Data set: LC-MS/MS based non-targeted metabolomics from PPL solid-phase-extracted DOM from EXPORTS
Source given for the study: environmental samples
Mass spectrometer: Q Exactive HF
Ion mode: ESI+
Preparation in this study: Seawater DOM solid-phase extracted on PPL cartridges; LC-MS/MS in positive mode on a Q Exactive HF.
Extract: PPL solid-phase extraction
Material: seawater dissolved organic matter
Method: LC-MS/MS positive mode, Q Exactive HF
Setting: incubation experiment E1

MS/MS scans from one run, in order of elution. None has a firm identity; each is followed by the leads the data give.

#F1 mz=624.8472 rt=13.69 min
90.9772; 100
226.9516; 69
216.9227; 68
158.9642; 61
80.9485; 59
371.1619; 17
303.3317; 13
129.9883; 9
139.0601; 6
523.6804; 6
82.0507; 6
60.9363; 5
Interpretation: Likely inorganic or metal-containing ion.

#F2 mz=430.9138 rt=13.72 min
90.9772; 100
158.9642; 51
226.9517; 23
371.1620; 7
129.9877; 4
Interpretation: Probably not a sample metabolite as such: salt cluster ion, C6H6O12Na7+.

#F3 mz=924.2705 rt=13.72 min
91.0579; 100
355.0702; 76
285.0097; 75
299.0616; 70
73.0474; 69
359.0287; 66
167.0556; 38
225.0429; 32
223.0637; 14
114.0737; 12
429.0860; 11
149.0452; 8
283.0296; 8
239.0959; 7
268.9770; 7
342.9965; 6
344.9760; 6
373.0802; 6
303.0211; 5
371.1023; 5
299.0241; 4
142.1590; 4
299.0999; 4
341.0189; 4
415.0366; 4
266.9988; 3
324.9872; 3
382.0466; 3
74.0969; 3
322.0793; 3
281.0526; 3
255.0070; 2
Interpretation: Likely siloxane background ion.

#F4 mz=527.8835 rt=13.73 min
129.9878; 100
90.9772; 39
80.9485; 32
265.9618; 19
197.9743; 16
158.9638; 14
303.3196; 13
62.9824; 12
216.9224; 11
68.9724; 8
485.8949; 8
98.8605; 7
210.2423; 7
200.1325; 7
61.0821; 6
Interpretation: Likely inorganic or metal-containing ion.

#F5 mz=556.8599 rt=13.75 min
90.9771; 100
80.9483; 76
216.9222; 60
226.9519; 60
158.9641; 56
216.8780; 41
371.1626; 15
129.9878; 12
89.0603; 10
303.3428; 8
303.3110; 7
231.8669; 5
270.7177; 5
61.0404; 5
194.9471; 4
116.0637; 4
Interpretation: Likely inorganic or metal-containing ion.

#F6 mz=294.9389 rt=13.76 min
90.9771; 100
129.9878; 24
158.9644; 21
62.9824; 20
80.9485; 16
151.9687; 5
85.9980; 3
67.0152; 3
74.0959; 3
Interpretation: Likely inorganic or metal-containing ion.

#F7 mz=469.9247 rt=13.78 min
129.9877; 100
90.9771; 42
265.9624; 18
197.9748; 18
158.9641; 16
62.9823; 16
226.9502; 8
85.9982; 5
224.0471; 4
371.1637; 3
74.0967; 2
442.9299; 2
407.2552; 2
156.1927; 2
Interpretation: Likely inorganic or metal-containing ion.

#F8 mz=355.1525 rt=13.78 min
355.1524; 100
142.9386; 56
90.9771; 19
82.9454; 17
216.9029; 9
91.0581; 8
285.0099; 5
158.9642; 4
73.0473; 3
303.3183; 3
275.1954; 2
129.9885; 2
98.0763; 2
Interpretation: Likely siloxane background ion. A better scan would help confirm this.

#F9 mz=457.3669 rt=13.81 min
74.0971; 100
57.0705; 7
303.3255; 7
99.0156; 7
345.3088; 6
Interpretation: Low-mass fragments fit 74.0971 C4H12N+, 57.0705 C4H9+. Formula: undetermined. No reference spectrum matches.

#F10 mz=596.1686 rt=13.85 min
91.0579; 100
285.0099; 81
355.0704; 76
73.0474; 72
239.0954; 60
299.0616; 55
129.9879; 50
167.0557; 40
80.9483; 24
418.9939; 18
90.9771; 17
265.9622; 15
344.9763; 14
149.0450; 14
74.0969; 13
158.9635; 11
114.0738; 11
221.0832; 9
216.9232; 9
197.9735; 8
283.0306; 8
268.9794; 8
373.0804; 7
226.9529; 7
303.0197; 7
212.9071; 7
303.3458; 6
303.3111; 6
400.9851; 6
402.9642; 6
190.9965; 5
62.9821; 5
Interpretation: Likely siloxane background ion.

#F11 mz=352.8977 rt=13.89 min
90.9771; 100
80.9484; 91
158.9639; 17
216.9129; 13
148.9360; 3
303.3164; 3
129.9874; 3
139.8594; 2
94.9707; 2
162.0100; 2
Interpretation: Likely inorganic or metal-containing ion.

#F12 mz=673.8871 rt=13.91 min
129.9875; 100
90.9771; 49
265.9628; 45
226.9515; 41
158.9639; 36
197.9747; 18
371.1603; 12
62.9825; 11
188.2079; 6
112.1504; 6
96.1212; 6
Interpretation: Likely inorganic or metal-containing ion.

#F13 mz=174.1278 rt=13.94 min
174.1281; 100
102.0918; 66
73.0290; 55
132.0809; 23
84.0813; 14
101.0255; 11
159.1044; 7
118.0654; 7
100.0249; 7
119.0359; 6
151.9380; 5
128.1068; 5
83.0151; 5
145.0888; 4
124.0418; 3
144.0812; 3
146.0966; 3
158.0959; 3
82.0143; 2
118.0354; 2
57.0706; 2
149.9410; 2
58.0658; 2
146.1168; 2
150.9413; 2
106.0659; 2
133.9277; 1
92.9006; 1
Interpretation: The ion is C12H16N+. A better scan would help confirm this.

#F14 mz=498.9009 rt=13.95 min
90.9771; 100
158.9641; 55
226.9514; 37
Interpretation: Probably not a sample metabolite as such: salt cluster ion, C7H3O10F6Na6+.

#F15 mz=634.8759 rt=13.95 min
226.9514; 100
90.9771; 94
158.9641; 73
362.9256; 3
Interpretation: Likely inorganic or metal-containing ion.

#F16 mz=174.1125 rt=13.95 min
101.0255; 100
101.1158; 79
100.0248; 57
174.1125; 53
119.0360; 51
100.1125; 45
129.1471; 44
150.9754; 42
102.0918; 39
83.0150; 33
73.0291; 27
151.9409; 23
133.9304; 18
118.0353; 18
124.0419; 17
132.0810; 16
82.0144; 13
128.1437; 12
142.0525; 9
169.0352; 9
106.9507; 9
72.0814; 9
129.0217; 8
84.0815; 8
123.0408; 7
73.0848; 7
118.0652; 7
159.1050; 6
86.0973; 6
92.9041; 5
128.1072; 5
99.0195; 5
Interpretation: The ion is C8H16NO3+. A better scan would help confirm this. Some main peaks are unassigned, so the spectrum may be mixed.
